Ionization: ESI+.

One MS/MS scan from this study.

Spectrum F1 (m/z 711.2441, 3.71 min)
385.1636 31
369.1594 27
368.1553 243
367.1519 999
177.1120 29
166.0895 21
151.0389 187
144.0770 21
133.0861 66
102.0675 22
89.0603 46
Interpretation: Tentative composition C40H39O12+. The call may need more than this one scan.
